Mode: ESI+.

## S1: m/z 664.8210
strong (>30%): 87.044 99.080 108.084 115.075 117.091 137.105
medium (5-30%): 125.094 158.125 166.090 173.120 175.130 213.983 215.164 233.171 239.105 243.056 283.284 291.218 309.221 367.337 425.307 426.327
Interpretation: Small ions: 117.091 C6H13O2+, 99.080 C6H11O+, 87.044 C4H7O2+. Observed at 8.5 min.

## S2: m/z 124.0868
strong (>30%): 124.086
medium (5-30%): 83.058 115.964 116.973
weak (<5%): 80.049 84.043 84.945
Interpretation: Tentative composition C6H10N3+. Observed at 8.5 min.

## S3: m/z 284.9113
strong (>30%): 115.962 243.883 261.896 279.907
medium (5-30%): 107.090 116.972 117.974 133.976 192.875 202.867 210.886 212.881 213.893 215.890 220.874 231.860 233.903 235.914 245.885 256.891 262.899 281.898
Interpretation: Reads as inorganic or metal-containing ion. (p = 0.65). Observed at 8.6 min.

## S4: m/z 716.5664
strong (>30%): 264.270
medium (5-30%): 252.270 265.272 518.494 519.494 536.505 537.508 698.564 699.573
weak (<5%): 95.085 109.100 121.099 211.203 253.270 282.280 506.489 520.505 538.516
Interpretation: Composition C40H78NO9+; not identified further. This scan alone may not settle the call. Observed at 8.6 min.

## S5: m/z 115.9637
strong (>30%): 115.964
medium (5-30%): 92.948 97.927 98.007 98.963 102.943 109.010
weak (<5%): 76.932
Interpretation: Reads as inorganic or metal-containing ion. (p = 0.65). Observed at 8.6 min.

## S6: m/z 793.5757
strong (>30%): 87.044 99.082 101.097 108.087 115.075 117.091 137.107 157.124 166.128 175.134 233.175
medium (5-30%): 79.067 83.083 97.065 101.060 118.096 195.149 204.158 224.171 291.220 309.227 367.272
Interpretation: Small ions: 137.107 C8H13N2+, 117.091 C6H13O2+, 115.075 C6H11O2+, 101.060 C5H9O2+, 87.044 C4H7O2+. Observed at 8.6 min.

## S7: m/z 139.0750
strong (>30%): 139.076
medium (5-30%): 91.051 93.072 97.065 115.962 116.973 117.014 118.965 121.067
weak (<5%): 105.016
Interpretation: Composition C8H11O2+; not identified further. This scan alone may not settle the call. Observed at 8.7 min.

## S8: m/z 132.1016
strong (>30%): 86.096 [C5H12N+ (loss of CH2O2)] 132.103 [precursor]
medium (5-30%): 87.100 88.002 89.998 91.008 100.011 106.013 110.014 115.965 117.918 117.960 122.976 126.969
weak (<5%): 78.997 97.012 97.083 100.074 102.011 111.020 116.971 121.967
Interpretation: Ion C6H14NO2+, likely [M+H]+ of C6H13NO2; structure open. This scan alone may not settle the call. (p = 0.81). Observed at 8.7 min.
Ranked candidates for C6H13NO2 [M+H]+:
  Leucine, CC(C)CC(N)C(=O)O, p=0.07
  Isoleucine, CCC(C)C(N)C(=O)O, p=0.05
  butylaminomethyl formate, CCCCNCOC=O, p=0.03
  not listed, p=0.85

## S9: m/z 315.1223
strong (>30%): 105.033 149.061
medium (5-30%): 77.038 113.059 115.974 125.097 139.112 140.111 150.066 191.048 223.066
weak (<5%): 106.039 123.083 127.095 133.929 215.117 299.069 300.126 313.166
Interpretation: Composition C18H19O5+; not identified further. This scan alone may not settle the call. Observed at 8.7 min.

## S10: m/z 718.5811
strong (>30%): 266.283 [C18H36N+] 284.292 538.521 [C34H68NO3+] 539.523 556.531 [C34H70NO4+]
medium (5-30%): 97.103 101.061 117.089 140.072 149.130 240.270 254.231 267.289 285.304 370.175 490.489 520.511 538.626 556.412 557.521 560.506 595.474
Interpretation: Likely the lipid HexCer 34:0;O3 (C40H79NO9, [M+H]+). This scan alone may not settle the call. (p = 0.73). Observed at 8.8 min.

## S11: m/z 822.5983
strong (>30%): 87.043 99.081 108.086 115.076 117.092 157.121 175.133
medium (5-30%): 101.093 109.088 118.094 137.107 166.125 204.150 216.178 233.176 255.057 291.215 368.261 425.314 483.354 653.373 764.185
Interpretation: Small ions: 115.076 C6H11O2+, 99.081 C6H11O+, 87.043 C4H7O2+. Observed at 8.8 min.

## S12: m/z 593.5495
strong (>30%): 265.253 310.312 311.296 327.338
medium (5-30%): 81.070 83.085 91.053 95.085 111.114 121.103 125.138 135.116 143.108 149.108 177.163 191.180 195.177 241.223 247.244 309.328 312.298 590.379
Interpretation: Tentative composition C38H73O4+. This scan alone may not settle the call. Observed at 8.9 min.

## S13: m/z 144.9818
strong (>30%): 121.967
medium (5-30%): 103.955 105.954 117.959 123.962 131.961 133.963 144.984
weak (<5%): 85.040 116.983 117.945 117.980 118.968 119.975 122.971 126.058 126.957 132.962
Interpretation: Reads as inorganic or metal-containing ion. (p = 0.80). Observed at 8.9 min.

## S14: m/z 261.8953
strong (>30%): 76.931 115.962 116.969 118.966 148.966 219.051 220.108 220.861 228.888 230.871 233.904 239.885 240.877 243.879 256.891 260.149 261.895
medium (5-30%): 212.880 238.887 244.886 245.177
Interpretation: Reads as inorganic or metal-containing ion. (p = 0.65). Observed at 8.9 min.

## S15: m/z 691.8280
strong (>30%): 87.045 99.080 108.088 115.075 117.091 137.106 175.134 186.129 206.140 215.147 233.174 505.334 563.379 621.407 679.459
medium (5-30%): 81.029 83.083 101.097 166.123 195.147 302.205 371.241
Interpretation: Small ions: 166.123 C10H16NO+, 117.091 C6H13O2+, 115.075 C6H11O2+, 101.097 C6H13O+, 87.045 C4H7O2+. Observed at 9.0 min.

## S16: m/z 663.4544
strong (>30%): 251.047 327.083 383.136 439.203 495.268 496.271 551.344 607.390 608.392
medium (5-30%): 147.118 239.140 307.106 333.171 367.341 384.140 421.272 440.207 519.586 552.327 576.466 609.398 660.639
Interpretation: Ion C42H64O4P+, likely [M+H]+ of C42H63O4P; structure open. Observed at 9.0 min.

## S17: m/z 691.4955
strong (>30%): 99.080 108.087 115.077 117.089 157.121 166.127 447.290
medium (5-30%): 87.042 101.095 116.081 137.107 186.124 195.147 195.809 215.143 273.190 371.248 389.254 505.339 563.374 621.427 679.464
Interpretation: Small ions: 137.107 C8H13N2+, 99.080 C6H11O+. Observed at 9.0 min.

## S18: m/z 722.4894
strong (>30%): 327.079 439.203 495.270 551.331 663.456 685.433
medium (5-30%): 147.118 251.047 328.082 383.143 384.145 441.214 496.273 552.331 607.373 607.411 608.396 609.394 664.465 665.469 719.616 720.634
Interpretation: Tentative composition C44H69NO5P+. Observed at 9.0 min.

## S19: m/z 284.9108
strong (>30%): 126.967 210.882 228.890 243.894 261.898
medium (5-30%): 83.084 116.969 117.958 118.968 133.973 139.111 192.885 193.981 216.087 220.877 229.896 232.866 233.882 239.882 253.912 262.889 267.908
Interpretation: Reads as inorganic or metal-containing ion. (p = 0.65). Observed at 9.1 min.

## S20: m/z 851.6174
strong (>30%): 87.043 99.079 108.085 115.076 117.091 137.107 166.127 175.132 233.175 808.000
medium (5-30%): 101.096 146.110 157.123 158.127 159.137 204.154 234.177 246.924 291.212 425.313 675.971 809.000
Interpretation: Small ions: 137.107 C8H13N2+, 117.091 C6H13O2+, 101.096 C6H13O+. Observed at 9.1 min.

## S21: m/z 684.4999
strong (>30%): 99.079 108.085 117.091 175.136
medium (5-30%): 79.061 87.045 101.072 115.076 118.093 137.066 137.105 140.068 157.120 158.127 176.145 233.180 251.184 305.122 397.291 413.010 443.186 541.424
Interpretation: Small ions: 117.091 C6H13O2+, 115.076 C6H11O2+. Observed at 9.1 min.

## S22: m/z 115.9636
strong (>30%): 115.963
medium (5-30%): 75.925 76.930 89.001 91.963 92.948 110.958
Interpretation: Reads as inorganic or metal-containing ion. (p = 0.80). Observed at 9.2 min.

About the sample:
Organism or sample type: Homo sapiens
MS platform: maXis
Study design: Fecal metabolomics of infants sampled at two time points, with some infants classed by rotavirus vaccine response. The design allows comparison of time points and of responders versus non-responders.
Material: stool
Extract: ethanol extraction
Recent antibiotic use: <1 month
Dataset: CMI - UVA Fecal Metabolomics 10.11.2018
Repository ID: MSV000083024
